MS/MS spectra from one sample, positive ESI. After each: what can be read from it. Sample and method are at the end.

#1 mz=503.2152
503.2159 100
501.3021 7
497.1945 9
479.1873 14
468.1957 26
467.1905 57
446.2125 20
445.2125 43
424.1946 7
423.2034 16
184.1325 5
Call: Composition C27H32N2NaO6+; not identified further. This ion alone may not settle the call. Retention time: 5.3 min.

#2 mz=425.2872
425.2870 100 precursor
321.2432 1
218.1077 1
217.1052 8 C8H18NaO5+
216.0918 6
215.0891 61 C8H16NaO5+
173.0790 2
171.0623 5 C6H12NaO4+
Call: Ion C22H42NaO6+, likely [M+Na]+ of C22H42O6; structure open. (p = 0.76). Retention time: 5.9 min.

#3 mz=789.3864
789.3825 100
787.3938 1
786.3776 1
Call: Best ion formula, uncertain: C44H54N4NaO8+. This ion alone may not settle the call. Retention time: 5.8 min.

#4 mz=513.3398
513.3398 100 precursor
511.3257 3
409.2911 1
407.2836 1
365.2679 2
363.2480 1
321.2426 1
319.2193 1
305.1584 3 C14H25O7+
304.1436 5
303.1406 29 C12H24NaO7+
287.0676 1
261.1311 1
259.1145 5 C10H20NaO6+
217.1049 5 C8H18NaO5+
216.0927 2
215.0888 14 C8H16NaO5+
173.0774 2 C6H14NaO4+
171.0626 2 C6H12NaO4+
Call: Ion C26H50NaO8+, likely [M+Na]+ of C26H50O8; structure open. (p = 0.77). Retention time: 5.9 min.

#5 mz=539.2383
539.2371 11 precursor
537.2834 5
536.2855 9
503.2161 4
355.2025 5
319.1993 6
302.1740 16 C18H24NO3+
238.0732 4
221.0432 7 C11H9O5+
208.1693 7 C13H22NO+
178.0492 5 C9H8NO3+
166.0505 10 C8H8NO3+
154.1568 7
150.0261 8
149.0237 100 C8H5O3+
138.1327 4
137.1337 19
95.0870 4
Call: Ion C29H35N2O8+, likely [M+H]+ of C29H34N2O8; structure open. (p = 0.83). Retention time: 4.8 min.

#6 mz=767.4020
767.4012 100 precursor
604.3675 5
603.3615 29
602.3588 59 C36H48N3O5+
601.3748 3
585.3500 3
584.3521 7 C41H46NO2+
583.3671 3
478.2334 6 C27H32N3O5+
467.2343 9 C33H29N3+•
466.2347 25
450.2135 7 C26H30N2O5+•
449.2141 26 C22H31N3O7+•
448.2233 45 C26H30N3O4+
437.3211 3
401.2176 3
303.1786 7
302.1760 26
301.1911 13 C18H25N2O2+
300.2064 5 C18H26N3O+
285.1678 3
284.1650 16 C18H22NO2+
178.0502 7 C9H8NO3+
166.0495 11 C8H8NO3+
154.1588 14 C10H20N+
149.0229 12 C8H5O3+
148.0399 10 C8H6NO2+
137.1320 26 C10H17+
Call: Ion C44H55N4O8+, likely [M+H]+ of C44H54N4O8; structure open. (p = 0.81). Retention time: 5.6 min.

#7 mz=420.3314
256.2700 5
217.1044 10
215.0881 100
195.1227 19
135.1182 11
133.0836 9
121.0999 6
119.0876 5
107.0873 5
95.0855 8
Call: Best ion formula, uncertain: C22H46NO6+. A better scan would help confirm this. Much of the strong signal is not assigned to this ion. Retention time: 5.9 min.

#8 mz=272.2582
272.2582 29 precursor
258.1064 8
256.2615 14
255.2509 15
254.2479 100 C16H32NO+ (loss of H2O)
240.0942 15
236.0387 4
231.0929 4
226.0961 7
217.0931 3
196.0267 8
183.0893 4
178.0171 5
165.0833 3
160.0050 8
152.1423 3
118.0841 5
106.0865 8 C4H12NO2+
105.0329 5
100.0762 17 C5H10NO+
91.0525 3
86.0594 18 C4H8NO+
81.0696 3
72.0814 3
Call: Best ion formula, uncertain: C16H34NO2+. A better scan would help confirm this. (p = 0.88). Retention time: 5.4 min.

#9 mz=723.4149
723.4133 100 precursor
720.4025 3
614.3318 3
199.1329 26 C11H19O3+
123.0817 4
Call: Best ion formula, uncertain: C35H63O15+. A better scan would help confirm this. (p = 0.69). Retention time: 4.9 min.

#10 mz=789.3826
789.3835 100 precursor
787.4439 1
323.2572 1 C20H35O3+
Call: Ion C44H54N4NaO8+, likely [M+Na]+ of C44H54N4O8; structure open. This ion alone may not settle the call. (p = 0.76). Retention time: 5.7 min.

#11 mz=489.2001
489.1990 100 precursor
388.0347 1
319.2003 1 C18H27N2O3+
197.1172 1 C11H17O3+
171.0046 2
166.0491 2 C8H8NO3+
149.0225 4 C8H5O3+
95.0848 1 C7H11+
Call: Best ion formula, uncertain: C26H30N2NaO6+. A better scan would help confirm this. (p = 0.79). Retention time: 4.8 min.

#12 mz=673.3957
673.3955 100 precursor
603.3618 15
602.3573 43 C36H48N3O5+ (loss of C3H5NO)
601.3767 6 C38H51NO5+•
585.3453 7 C37H47NO5+•
584.3570 13 C32H48N4O6+•
509.3566 10
508.3510 12 C31H46N3O3+
478.2370 10
467.2287 5 C25H31N4O5+
466.2386 7 C31H32NO3+
454.3400 6 C25H46N2O5+•
449.2097 29
448.2235 24 C26H30N3O4+
437.3158 6 C28H41N2O2+
372.2297 17
355.1995 14 C18H29NO6+•
354.2172 7 C21H28N3O2+
302.1756 9 C18H24NO3+
301.1886 11
285.1662 11
284.1644 30 C18H22NO2+
208.1681 6 C11H20N4+•
166.0504 9 C8H8NO3+
154.1581 26 C10H20N+
149.0227 7 C8H5O3+
148.0376 7 C6H4N4O+•
137.1335 47
Call: Best ion formula, uncertain: C39H53N4O6+. (p = 0.64). Retention time: 5.5 min.

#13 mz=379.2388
379.2373 14 precursor
259.1883 2
258.1854 20 C17H24NO+
257.1996 3
155.1624 2
154.1589 24 C10H20N+
138.1359 3
137.1323 28 C10H17+
134.0598 8 C8H8NO+
123.0631 2
122.0596 25 C7H8NO+
106.0367 8
105.0335 100 C7H5O+
95.0861 6 C7H11+
81.0697 3
Call: Tentatively N-[(5-benzamido-1,3,3-trimethylcyclohexyl)methyl]benzamide, CC1(C)CC(NC(=O)c2ccccc2)CC(C)(CNC(=O)c2ccccc2)C1 (C24H30N2O2, [M+H]+). Class: Benzene and substituted derivatives. (p = 0.65). Retention time: 5.6 min.
Possible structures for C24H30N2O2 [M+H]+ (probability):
  N-[(5-benzamido-1,3,3-trimethylcyclohexyl)methyl]benzamide, CC1(C)CC(NC(=O)c2ccccc2)CC(C)(CNC(=O)c2ccccc2)C1 (0.65)
  N-[4-(2-benzamidopropan-2-yl)-1-methylcyclohexyl]benzamide, CC1(NC(=O)c2ccccc2)CCC(C(C)(C)NC(=O)c2ccccc2)CC1 (0.04)
  something else (0.31)

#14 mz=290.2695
290.2675 42 precursor
272.2581 5 C16H34NO2+ (loss of H2O)
243.2504 13
242.2479 100 C15H32NO+ (loss of CH4O2)
228.2285 2
122.0825 2
118.0855 10 C5H12NO2+
89.0788 2
88.0754 31 C4H10NO+
74.0605 2
Call: Best ion formula, uncertain: C16H36NO3+. (p = 0.50). Retention time: 5.3 min.
Possible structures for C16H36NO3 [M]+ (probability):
  dodecyl-hydroxy-bis(2-hydroxyethyl)azanium, CCCCCCCCCCCC[N+](O)(CCO)CCO (0.43)
  something else (0.57)

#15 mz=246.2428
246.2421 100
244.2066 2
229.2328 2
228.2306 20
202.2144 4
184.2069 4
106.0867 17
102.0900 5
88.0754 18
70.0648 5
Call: Composition C14H32NO2+; not identified further. A better scan would help confirm this. (p = 0.98). Retention time: 4.6 min.

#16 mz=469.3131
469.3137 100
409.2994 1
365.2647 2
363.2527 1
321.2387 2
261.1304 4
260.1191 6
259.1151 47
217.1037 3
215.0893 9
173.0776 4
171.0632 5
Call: Ranked ion formulas (unconfirmed): C24H46NaO7+, score 0.26. Retention time: 5.9 min.

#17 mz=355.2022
355.1986 2 precursor
284.1617 3
174.0557 2
161.0438 8
160.0392 100 C9H6NO2+
148.0385 10 C8H6NO2+
137.1317 23 C10H17+
134.0325 3
133.0269 3
130.0287 7
95.0857 12 C7H11+
Call: Best ion formula, uncertain: C21H27N2O3+. (p = 0.85). Retention time: 5.6 min.

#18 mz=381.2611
381.2608 100 precursor
174.0796 1
173.0776 10 C6H14NaO4+
172.0664 2
171.0628 40 C6H12NaO4+
149.0247 1
Call: Best ion formula, uncertain: C20H38NaO5+. (p = 0.67). Retention time: 5.9 min.

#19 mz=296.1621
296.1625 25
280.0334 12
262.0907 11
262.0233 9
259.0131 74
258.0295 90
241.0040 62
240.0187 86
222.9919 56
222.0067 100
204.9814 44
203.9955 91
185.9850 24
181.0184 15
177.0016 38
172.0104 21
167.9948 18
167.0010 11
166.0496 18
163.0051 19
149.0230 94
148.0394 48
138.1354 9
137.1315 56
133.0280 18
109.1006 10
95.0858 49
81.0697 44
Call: By mass alone: 109.1006 C8H13+, 95.0858 C7H11+, 81.0697 C6H9+. Retention time: 4.8 min.

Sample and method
Source given for the study: Marine Sediment
Acquired on: impact
Material: marine reef sediment
Extract: 50% methanol
Method: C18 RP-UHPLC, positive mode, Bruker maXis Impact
Title: SEED Sediment Samples Dec 2018
Repository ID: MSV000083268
